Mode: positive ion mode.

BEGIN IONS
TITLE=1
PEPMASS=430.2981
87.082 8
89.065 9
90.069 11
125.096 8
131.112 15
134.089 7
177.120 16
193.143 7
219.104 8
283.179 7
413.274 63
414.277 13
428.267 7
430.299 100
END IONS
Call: Neutral losses: NH3 to 413.274. Fragments with one fitting formula: 87.082 C5H11O+. Ranked ion formulas (unconfirmed): C23H44NO4S+ 0.35. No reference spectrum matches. RT = 3.5 min

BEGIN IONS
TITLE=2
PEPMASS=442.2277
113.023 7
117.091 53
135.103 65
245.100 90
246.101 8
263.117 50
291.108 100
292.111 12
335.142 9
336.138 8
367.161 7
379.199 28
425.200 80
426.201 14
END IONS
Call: Neutral losses: NH3 to 425.200. Formula: undetermined. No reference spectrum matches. RT = 3.4 min

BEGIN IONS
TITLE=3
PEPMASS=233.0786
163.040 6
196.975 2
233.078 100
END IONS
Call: Likely Dimethyl carbate, COC(=O)C1C2C=CC(C2)C1C(=O)OC (C11H14O4, [M+Na]+). A better scan would help confirm this. Estimated probability 0.75. RT = 3.4 min.
Peaks:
  163.040 C9H7O3+ (C2H7NaO lost)
  233.078 C11H14NaO4+ (precursor)
Ranked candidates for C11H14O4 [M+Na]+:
  Dimethyl carbate, COC(=O)C1C2C=CC(C2)C1C(=O)OC: 0.75
  other: 0.25

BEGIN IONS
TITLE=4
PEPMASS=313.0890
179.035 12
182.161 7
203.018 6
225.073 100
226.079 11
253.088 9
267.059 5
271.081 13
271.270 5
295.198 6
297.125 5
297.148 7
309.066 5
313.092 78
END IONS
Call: Tentative composition C12H18NaO8+. A better scan would help confirm this. Estimated probability 0.78. RT = 3.5 min.
Peaks:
  225.073 C9H14NaO5+ (C3H4O3 lost)
  271.081 C12H15O7+ (H3NaO lost)
  313.092 C12H18NaO8+ (precursor)

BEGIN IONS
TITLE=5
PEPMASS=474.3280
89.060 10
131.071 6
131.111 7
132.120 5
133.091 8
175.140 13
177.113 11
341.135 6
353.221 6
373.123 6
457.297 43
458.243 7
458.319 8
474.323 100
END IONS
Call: Fragments with one fitting formula: 131.071 C6H11O3+, 89.060 C4H9O2+. Commonly read as 89.060 (polyethylene glycol unit), though other structures fit. Formula: undetermined. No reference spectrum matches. RT = 3.6 min

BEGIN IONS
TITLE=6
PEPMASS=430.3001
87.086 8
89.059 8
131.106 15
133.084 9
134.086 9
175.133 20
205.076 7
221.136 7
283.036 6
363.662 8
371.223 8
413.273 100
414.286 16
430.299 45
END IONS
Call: Neutral losses: NH3 to 413.273. Fragments with one fitting formula: 89.059 C4H9O2+. Formula: undetermined. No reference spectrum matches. RT = 3.5 min

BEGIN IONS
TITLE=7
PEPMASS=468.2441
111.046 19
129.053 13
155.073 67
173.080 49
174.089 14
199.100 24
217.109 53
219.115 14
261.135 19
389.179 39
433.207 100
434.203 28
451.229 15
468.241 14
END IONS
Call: Ion formula C20H38NO11+; adduct and structure open. Likely class: Carboxylic acids and derivatives. A better scan would help confirm this. Estimated probability 0.97. RT = 3.6 min.
Peaks:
  155.073 C11H9N+•
  173.080 C8H13O4+
  199.100 C13H13NO+•
  217.109 C13H15NO2+•
  261.135 C12H21O6+
  389.179 C18H29O9+ (C2H9NO2 lost)
  433.207 C20H33O10+ (H2O + NH3 lost)
  434.203 C19H32NO10+ (CH6O lost)
  468.241 C20H38NO11+ (precursor)

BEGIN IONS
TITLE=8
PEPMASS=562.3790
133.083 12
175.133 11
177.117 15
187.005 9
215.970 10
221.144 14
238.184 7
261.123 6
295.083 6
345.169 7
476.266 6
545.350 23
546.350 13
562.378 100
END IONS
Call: Neutral losses: NH3 to 545.350. Formula: undetermined. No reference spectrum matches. RT = 3.7 min

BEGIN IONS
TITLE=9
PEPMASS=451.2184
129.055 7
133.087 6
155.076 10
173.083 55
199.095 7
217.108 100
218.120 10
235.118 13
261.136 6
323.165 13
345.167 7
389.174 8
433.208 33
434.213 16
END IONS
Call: C20H35O11+; most likely C20H34O11 as [M+H]+. No structure assigned. Likely class: Carboxylic acids and derivatives. A better scan would help confirm this. Estimated probability 0.88. RT = 3.6 min.
Peaks:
  129.055 C6H9O3+
  133.087 C6H13O3+
  199.095 C10H15O4+
  217.108 C10H17O5+
  235.118 C10H19O6+
  433.208 C20H33O10+ (H2O lost)
Ranked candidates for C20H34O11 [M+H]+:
  O=C(O)CCCCC(=O)OCCOCCOC(=O)CCCCC(=O)OCCOCCO (in silico): 0.06
  O=C(CCCCC(=O)OCCOCCOC(=O)CCCCC(=O)OCCO)OCCO (in silico): 0.05
  other: 0.89

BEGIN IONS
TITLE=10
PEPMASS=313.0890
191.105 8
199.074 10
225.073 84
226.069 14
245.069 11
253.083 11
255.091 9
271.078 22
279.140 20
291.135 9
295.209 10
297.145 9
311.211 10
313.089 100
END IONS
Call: Tentative composition C12H18NaO8+. Estimated probability 0.59. RT = 3.6 min.
Peaks:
  191.105 C10H16NaO2+
  225.073 C9H14NaO5+ (C3H4O3 lost)
  271.078 C10H16NaO7+ (C2H2O lost)
  313.089 C12H18NaO8+ (precursor)

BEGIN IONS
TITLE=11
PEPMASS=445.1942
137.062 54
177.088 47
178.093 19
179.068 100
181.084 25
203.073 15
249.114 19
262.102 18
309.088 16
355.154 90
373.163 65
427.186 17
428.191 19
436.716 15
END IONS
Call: Tentative composition C23H29N2O7+. A better scan would help confirm this. RT = 3.6 min

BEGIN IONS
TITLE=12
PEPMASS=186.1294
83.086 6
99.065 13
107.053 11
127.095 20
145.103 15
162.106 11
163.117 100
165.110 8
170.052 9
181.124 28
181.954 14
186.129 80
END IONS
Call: Fragments with one fitting formula: 83.086 C6H11+. Formula: undetermined. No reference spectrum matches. RT = 3.5 min

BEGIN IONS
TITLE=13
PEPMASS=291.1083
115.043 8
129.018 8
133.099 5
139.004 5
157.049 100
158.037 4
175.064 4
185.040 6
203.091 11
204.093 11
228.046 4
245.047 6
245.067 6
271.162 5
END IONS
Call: Ion formula C12H19O8+; adduct and structure open. Likely class: Carboxylic acids and derivatives. A better scan would help confirm this. Estimated probability 0.96. RT = 3.6 min.
Peaks:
  129.018 C5H5O4+
  157.049 C7H9O4+
  203.091 C9H15O5+ (C3H4O3 lost)
  245.067 C10H13O7+ (C2H6O lost)

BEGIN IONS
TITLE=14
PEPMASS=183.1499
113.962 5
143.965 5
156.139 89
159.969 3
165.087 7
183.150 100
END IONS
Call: C10H19N2O+; most likely C10H18N2O as [M+H]+. No structure assigned. Estimated probability 0.88. RT = 3.3 min.
Peaks:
  156.139 C9H18NO+ (HCN lost)
  183.150 C10H19N2O+ (precursor)

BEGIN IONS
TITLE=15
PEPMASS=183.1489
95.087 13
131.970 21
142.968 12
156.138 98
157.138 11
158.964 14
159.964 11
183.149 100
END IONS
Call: C10H19N2O+; most likely C10H18N2O as [M+H]+. No structure assigned. Estimated probability 0.74. RT = 3.4 min.
Peaks:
  156.138 C9H18NO+ (HCN lost)
  183.149 C10H19N2O+ (precursor)

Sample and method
Species: Homo sapiens
Instrument: maXis
Preparation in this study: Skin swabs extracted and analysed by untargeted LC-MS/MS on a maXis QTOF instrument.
Clinical group: psoriasis
Material: skin swab
Data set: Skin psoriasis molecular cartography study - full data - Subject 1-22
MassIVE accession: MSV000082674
